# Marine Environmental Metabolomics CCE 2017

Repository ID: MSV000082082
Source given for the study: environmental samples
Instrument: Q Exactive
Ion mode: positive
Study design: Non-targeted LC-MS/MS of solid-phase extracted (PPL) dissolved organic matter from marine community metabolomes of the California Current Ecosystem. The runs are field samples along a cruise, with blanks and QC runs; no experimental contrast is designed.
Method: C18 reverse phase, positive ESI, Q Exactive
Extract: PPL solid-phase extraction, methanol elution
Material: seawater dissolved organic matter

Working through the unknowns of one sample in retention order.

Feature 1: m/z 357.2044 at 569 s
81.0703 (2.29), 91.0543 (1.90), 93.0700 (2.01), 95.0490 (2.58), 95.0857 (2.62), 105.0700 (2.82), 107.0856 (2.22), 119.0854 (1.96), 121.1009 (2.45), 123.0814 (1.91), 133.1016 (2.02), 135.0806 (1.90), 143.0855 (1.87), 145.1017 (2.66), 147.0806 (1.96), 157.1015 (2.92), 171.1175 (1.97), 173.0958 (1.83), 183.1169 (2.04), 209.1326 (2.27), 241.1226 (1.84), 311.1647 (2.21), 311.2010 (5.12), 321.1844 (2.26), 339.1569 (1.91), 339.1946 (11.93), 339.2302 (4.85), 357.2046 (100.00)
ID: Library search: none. No confident formula. Low-mass fragments fit 171.1175 C13H15+, 143.0855 C11H11+, 135.0806 C9H11O+, 133.1016 C10H13+, 121.1009 C9H13+, 119.0854 C9H11+, 107.0856 C8H11+, 105.0700 C8H9+, 95.0857 C7H11+, 95.0490 C6H7O+, 93.0700 C7H9+, 91.0543 C7H7+, 81.0703 C6H9+. Commonly read as 91.0543 (benzyl or tropylium), though other structures fit.

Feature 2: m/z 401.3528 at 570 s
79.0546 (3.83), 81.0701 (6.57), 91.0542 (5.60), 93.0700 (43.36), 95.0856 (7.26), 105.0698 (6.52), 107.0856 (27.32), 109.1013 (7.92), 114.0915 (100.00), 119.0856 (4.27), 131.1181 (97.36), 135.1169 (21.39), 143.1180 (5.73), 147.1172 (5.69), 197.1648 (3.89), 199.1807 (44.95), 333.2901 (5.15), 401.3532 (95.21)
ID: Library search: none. No confident formula. Low-mass fragments fit 147.1172 C11H15+, 143.1180 C7H15N2O+, 135.1169 C10H15+, 131.1181 C6H15N2O+, 114.0915 C6H12NO+, 109.1013 C8H13+, 107.0856 C8H11+, 105.0698 C8H9+, 95.0856 C7H11+, 93.0700 C7H9+, 91.0542 C7H7+, 81.0701 C6H9+.

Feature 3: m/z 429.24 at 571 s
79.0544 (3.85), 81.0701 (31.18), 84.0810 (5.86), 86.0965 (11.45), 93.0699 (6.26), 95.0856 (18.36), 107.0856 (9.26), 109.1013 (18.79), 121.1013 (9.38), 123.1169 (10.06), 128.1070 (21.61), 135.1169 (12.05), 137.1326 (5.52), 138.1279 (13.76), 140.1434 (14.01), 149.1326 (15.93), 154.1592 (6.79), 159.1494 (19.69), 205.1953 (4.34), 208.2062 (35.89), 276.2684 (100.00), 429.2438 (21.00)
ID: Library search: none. No confident formula. Low-mass fragments fit 159.1494 C8H19N2O+, 154.1592 C10H20N+, 149.1326 C11H17+, 140.1434 C9H18N+, 138.1279 C9H16N+, 137.1326 C10H17+, 135.1169 C10H15+, 128.1070 C7H14NO+, 123.1169 C9H15+, 121.1013 C9H13+, 109.1013 C8H13+, 107.0856 C8H11+, 95.0856 C7H11+, 93.0699 C7H9+, 86.0965 C5H12N+, 84.0810 C5H10N+, 81.0701 C6H9+.

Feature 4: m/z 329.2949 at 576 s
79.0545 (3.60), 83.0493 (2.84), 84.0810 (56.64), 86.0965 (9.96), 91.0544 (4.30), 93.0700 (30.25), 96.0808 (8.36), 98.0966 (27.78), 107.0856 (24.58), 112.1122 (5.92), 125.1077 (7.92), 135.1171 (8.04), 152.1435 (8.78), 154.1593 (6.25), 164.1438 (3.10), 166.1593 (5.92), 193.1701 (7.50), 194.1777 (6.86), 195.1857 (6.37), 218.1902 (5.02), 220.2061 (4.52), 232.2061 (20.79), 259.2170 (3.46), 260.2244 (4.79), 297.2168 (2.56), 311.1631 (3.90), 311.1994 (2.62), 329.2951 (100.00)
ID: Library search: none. No confident formula. Low-mass fragments fit 166.1593 C11H20N+, 164.1438 C11H18N+, 154.1593 C10H20N+, 152.1435 C10H18N+, 135.1171 C10H15+, 125.1077 C7H13N2+, 112.1122 C7H14N+, 107.0856 C8H11+, 98.0966 C6H12N+, 96.0808 C6H10N+, 93.0700 C7H9+, 91.0544 C7H7+, 86.0965 C5H12N+, 84.0810 C5H10N+, 83.0493 C5H7O+, 79.0545 C6H7+. Commonly read as 86.0965 (leucine or isoleucine immonium), 84.0810 (lysine or pipecolate immonium), though other structures fit.

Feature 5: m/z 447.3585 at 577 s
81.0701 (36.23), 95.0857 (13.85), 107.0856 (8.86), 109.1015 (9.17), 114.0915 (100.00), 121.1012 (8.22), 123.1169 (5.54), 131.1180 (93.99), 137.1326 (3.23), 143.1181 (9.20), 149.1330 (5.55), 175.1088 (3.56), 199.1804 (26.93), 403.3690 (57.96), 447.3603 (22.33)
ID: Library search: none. No confident formula. Low-mass fragments fit 149.1330 C11H17+, 143.1181 C7H15N2O+, 131.1180 C6H15N2O+, 123.1169 C9H15+, 121.1012 C9H13+, 114.0915 C6H12NO+, 109.1015 C8H13+, 107.0856 C8H11+, 95.0857 C7H11+, 81.0701 C6H9+.

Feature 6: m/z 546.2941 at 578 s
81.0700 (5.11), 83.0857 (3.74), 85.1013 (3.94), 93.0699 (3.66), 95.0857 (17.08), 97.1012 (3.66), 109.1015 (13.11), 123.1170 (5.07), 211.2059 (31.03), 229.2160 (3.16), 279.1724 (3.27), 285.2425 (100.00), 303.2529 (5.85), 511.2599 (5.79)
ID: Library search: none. No confident formula. Low-mass fragments fit 123.1170 C9H15+, 109.1015 C8H13+, 95.0857 C7H11+, 81.0700 C6H9+.

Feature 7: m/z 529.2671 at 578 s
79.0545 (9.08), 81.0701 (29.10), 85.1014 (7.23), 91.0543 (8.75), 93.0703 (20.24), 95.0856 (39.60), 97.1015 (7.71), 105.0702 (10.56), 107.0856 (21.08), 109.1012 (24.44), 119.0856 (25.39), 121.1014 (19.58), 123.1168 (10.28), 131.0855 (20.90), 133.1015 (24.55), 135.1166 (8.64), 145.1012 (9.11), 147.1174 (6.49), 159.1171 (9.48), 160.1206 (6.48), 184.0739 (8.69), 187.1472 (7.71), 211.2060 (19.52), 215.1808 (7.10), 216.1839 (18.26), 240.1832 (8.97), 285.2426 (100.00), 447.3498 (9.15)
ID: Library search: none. No confident formula. Low-mass fragments fit 159.1171 C12H15+, 147.1174 C11H15+, 135.1166 C10H15+, 133.1015 C10H13+, 131.0855 C10H11+, 123.1168 C9H15+, 121.1014 C9H13+, 119.0856 C9H11+, 109.1012 C8H13+, 107.0856 C8H11+, 105.0702 C8H9+, 97.1015 C7H13+, 95.0856 C7H11+, 93.0703 C7H9+, 91.0543 C7H7+, 85.1014 C6H13+, 81.0701 C6H9+, 79.0545 C6H7+.

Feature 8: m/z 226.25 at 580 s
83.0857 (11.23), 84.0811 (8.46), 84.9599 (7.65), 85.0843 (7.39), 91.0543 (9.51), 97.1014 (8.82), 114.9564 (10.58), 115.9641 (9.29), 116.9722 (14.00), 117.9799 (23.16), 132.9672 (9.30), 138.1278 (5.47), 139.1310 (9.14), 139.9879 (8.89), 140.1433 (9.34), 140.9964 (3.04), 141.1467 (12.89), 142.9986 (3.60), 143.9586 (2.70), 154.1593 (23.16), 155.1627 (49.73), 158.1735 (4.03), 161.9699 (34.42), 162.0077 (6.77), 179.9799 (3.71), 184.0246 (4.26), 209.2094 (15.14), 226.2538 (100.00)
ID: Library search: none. No confident formula.
